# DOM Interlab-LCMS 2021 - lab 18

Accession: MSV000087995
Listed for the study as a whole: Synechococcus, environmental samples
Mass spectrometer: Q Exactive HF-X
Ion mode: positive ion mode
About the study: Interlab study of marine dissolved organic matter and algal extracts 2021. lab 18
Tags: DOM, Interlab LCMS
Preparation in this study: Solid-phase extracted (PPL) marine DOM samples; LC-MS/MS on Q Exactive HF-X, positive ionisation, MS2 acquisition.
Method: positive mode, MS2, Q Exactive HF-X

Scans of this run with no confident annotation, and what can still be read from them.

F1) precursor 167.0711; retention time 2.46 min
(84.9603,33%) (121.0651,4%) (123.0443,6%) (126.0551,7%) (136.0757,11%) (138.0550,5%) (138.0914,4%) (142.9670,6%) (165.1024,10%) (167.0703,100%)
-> Ion formula probably C9H11O3+.

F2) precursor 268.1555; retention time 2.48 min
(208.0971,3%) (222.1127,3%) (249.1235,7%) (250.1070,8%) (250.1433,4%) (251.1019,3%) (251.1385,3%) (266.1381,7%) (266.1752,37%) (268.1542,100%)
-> Ion formula probably C14H22NO4+.

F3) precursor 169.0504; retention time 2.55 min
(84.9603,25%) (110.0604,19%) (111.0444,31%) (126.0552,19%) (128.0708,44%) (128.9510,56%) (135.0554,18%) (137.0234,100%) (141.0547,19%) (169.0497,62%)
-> Likely formula C8H8O4 ([M+H]+, ion C8H9O4+).

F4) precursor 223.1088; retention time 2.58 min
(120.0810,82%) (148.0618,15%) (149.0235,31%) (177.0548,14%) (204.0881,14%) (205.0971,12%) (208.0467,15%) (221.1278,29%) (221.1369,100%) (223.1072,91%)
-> Likely formula C11H14N2O3 ([M+H]+, ion C11H15N2O3+).

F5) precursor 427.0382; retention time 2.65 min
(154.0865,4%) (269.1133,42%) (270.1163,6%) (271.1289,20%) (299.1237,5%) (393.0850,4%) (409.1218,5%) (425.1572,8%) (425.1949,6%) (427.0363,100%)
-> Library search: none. No confident formula.

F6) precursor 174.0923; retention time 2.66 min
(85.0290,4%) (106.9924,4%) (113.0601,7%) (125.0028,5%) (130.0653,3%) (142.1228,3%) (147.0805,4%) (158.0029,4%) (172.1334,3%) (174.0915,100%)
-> Ion formula probably C11H12NO+.

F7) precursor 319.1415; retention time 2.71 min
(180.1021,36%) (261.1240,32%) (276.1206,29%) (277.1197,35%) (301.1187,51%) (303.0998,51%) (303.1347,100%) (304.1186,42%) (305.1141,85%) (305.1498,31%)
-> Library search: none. No confident formula.

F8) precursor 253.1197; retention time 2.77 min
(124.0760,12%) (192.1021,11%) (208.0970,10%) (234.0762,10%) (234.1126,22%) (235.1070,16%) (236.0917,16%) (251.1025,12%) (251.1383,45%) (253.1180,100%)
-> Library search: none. No confident formula. Precursor loses NH3 to 236.0917, CH3NO to 208.0970, C5H7NO3 to 124.0760.

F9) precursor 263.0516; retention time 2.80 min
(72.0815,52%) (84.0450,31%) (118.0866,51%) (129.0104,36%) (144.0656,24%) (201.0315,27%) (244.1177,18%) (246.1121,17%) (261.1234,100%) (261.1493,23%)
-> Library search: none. No confident formula.

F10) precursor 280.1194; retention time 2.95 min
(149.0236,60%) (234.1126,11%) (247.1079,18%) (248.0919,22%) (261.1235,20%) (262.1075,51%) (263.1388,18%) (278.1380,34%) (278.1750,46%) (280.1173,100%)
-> Likely formula C14H17NO5 ([M+H]+, ion C14H18NO5+).

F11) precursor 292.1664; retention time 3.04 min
(120.0810,100%)[C8H10N+] (205.0968,21%)[C11H13N2O2+ loss of C4H9NO] (220.9570,39%) (262.1292,23%) (262.9677,69%) (275.1028,30%) (275.1394,41%)[C15H19N2O3+ loss of NH3] (276.1221,28%) (277.1189,43%) (278.1020,32%)
-> Likely formula C15H21N3O3 ([M+H]+, ion C15H22N3O3+). Confidence 0.80.

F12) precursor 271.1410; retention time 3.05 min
(70.0659,29%)[C4H8N+] (84.0451,19%)[C4H6NO+] (86.0971,23%)[C5H12N+] (130.0865,100%)[C6H12NO2+] (156.1021,20%)[C8H14NO2+] (227.1066,13%) (229.0860,12%) (255.1346,13%) (256.1189,21%) (257.1290,31%)
-> Likely formula C11H18N4O4 ([M+H]+, ion C11H19N4O4+). Confidence 0.78.

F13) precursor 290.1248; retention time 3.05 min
(98.0606,7%)[C5H8NO+] (126.0552,20%)[C6H8NO2+] (136.0620,8%) (138.0551,100%)[C7H8NO2+] (139.0585,6%) (144.0657,22%)[C6H10NO3+] (168.0657,22%)[C8H10NO3+] (186.0763,16%)[C8H12NO4+] (288.1589,9%) (290.1224,7%)[C12H20NO7+ precursor]
-> Likely formula C12H19NO7 ([M+H]+, ion C12H20NO7+). Confidence 0.74.
Possible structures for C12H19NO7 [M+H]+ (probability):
  CC(=O)N(C(=O)C1CC1)C1C(O)OC(CO)C(O)C1O (in silico): 0.11
  C=C(C)C(=O)N(C(C)=O)C1C(O)OC(CO)C(O)C1O (in silico): 0.03
  none of these: 0.86

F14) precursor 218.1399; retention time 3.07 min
(97.0654,16%)[C6H9O+] (114.0917,88%)[C6H12NO+] (125.0600,18%)[C7H9O2+ loss of C3H11NO2] (126.0553,11%) (129.0105,22%) (132.1021,19%)[C6H14NO2+ loss of C4H6O2] (157.0053,100%) (200.1283,36%)[C10H18NO3+ loss of H2O] (216.1233,15%) (218.1391,19%)[C10H20NO4+ precursor]
-> Composition C10H20NO4+; not identified further. Confidence 0.99.

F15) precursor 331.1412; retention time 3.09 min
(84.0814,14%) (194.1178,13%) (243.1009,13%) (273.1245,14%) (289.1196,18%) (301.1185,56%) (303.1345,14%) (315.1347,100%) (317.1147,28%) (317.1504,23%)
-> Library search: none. No confident formula. Small ions: 84.0814 C5H10N+.

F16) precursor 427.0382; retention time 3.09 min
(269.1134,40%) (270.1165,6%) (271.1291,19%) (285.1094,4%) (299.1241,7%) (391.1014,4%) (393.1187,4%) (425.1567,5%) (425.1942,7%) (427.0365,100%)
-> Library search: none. No confident formula.

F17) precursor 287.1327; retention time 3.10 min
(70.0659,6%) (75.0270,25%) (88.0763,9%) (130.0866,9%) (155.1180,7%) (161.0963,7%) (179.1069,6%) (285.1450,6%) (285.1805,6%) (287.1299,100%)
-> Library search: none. No confident formula. Small ions: 88.0763 C4H10NO+, 70.0659 C4H8N+.

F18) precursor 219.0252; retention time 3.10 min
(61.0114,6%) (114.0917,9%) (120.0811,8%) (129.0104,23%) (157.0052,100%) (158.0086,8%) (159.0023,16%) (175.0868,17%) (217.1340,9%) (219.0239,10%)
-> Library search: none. No confident formula.

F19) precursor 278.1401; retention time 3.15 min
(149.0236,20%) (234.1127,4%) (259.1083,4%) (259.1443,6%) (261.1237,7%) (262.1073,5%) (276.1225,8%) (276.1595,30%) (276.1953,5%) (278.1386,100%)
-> Ion formula probably C15H20NO4+.

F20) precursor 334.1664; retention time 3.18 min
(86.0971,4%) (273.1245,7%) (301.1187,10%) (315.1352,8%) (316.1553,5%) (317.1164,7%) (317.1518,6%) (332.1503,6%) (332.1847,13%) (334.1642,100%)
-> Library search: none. No confident formula. Precursor loses H2O to 316.1553. Small ions: 86.0971 C5H12N+.

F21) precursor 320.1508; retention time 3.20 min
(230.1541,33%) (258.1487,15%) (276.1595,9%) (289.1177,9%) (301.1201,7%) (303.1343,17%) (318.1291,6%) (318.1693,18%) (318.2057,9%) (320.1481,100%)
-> Ion formula probably C17H22NO5+.

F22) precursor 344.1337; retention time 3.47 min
(86.0970,4%)[C5H12N+] (89.0602,4%)[C4H9O2+] (133.0861,3%)[C6H13O3+] (281.1015,3%)[C12H18NaO6+ loss of CH5NO2] (309.0963,4%) (326.1225,3%)[C13H21NNaO7+ loss of H2O] (342.1692,3%) (342.1879,6%) (342.2249,3%) (344.1315,100%)[C13H23NNaO8+ precursor]
-> Likely formula C13H23NO8 ([M+Na]+, ion C13H23NNaO8+). Another ion of the same compound would help confirm this. Confidence 0.90.

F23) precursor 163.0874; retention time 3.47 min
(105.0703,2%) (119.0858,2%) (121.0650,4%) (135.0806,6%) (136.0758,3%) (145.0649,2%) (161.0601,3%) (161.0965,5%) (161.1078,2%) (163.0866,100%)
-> Likely formula C9H10N2O ([M+H]+, ion C9H11N2O+).

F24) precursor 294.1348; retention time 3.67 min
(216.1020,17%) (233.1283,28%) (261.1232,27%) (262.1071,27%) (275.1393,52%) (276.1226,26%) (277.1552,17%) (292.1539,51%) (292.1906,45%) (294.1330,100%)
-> Ion formula probably C15H20NO5+.

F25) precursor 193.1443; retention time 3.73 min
(57.0342,11%)[C3H5O+] (59.0499,100%)[C3H7O+] (105.0703,8%)[C8H9+ loss of CH12O4] (117.0913,6%)[C6H13O2+ loss of C3H8O2] (133.0650,6%) (147.0806,7%) (176.0708,7%) (177.1275,5%) (191.1068,5%) (191.1179,6%)
-> Likely formula C9H20O4 ([M+H]+, ion C9H21O4+). Class: Organooxygen compounds. Confidence 0.81.
Possible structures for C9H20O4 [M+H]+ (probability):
  2-[2-(2-hydroxypropoxy)propoxy]propan-1-ol, CC(O)COC(C)COC(C)CO: 0.30
  1-[1-(2-methoxyethoxy)propan-2-yloxy]propan-2-ol, COCCOCC(C)OCC(C)O: 0.05
  none of these: 0.65

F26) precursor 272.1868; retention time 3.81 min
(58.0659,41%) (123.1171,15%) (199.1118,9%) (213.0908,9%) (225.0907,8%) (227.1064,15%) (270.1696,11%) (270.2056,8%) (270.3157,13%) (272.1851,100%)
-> Ion formula probably C14H26NO4+.

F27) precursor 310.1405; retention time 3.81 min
(165.0911,31%)[C10H13O2+] (175.0755,58%)[C11H11O2+] (177.0914,27%)[C11H13O2+] (207.1017,62%)[C12H15O3+] (224.1287,32%)[C12H18NO3+ loss of C2H2N2O2] (238.1078,27%)[C12H16NO4+ loss of C2H4N2O] (266.1388,100%) (280.1172,30%) (294.0973,46%) (294.1329,53%)
-> Ion formula probably C14H20N3O5+. Confidence 0.76.

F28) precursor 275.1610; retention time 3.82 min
(72.0815,46%)[C4H10N+] (84.0450,36%)[C4H6NO+] (86.0970,54%)[C5H12N+] (132.1020,100%)[C6H14NO2+] (144.0657,27%)[C6H10NO3+] (215.1065,21%) (229.0857,20%) (231.1013,22%) (258.1331,20%)[C12H20NO5+ loss of NH3] (275.1606,29%)[C12H23N2O5+ precursor]
-> Likely formula C12H22N2O5 ([M+H]+, ion C12H23N2O5+). Class: Carboxylic acids and derivatives. Confidence 0.77.

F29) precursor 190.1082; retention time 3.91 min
(113.0600,27%)[C6H9O2+ loss of C2H7NO2] (123.0443,73%)[C7H7O2+ loss of CH9NO2] (127.0756,80%)[C7H11O2+ loss of CH5NO2] (141.0547,26%)[C7H9O3+ loss of CH7NO] (153.0910,29%) (155.0703,62%)[C8H11O3+ loss of H2O + NH3] (159.0652,29%)[C7H11O4+ loss of CH5N] (173.0712,36%) (173.0810,100%)[C8H13O4+ loss of NH3] (188.1646,70%)
-> Likely formula C8H12O4 ([M+NH4]+, ion C8H16NO4+). Confidence 0.90.
Possible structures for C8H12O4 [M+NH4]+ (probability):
  methyl 5,5-dimethyl-2-oxooxolane-3-carboxylate, COC(=O)C1CC(C)(C)OC1=O: 0.12
  methyl (2R,3R)-2,3-dimethyl-5-oxooxolane-2-carboxylate, COC(=O)C1(C)OC(=O)CC1C: 0.03
  none of these: 0.85

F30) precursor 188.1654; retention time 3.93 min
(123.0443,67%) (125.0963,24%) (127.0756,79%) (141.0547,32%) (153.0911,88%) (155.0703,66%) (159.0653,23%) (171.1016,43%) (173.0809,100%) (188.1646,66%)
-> Ion formula probably C10H22NO2+. Much of the strong signal is not assigned to this ion.

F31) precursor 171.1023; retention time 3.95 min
(85.0654,61%)[C5H9O+ loss of C4H6O2] (111.0444,38%)[C6H7O2+ loss of C3H8O] (111.0808,39%)[C7H11O+ loss of C2H4O2] (113.0600,41%)[C6H9O2+ loss of C3H6O] (123.0443,92%)[C7H7O2+ loss of C2H8O] (125.0963,39%)[C8H13O+ loss of CH2O2] (127.0755,81%)[C7H11O2+ loss of C2H4O] (139.0754,38%)[C8H11O2+ loss of CH4O] (153.0911,85%)[C9H13O2+ loss of H2O] (169.0762,100%)
-> Likely formula C9H14O3 ([M+H]+, ion C9H15O3+). Confidence 0.98.

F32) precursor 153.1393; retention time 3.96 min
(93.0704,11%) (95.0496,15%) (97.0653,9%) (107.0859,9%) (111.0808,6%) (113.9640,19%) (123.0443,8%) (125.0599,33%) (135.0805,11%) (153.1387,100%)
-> Ion formula probably C9H17N2+.

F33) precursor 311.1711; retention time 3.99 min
(59.0499,23%)[C3H7O+] (89.0603,29%)[C4H9O2+] (117.0549,100%)[C5H9O3+] (133.0862,12%)[C6H13O3+] (205.0865,10%) (233.1288,20%) (278.1022,12%) (292.1177,16%) (294.0969,9%) (294.1334,17%)
-> Likely formula C13H26O8 ([M+H]+, ion C13H27O8+). Confidence 0.86.
Possible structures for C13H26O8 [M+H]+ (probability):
  COC(=O)COCCOCCOCCOCCOCCO: 0.17
  none of these: 0.83

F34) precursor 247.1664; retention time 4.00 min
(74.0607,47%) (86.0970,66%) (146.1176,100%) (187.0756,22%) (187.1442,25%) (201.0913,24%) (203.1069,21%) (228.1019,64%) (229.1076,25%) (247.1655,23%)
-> Likely formula C11H22N2O4 ([M+H]+, ion C11H23N2O4+).
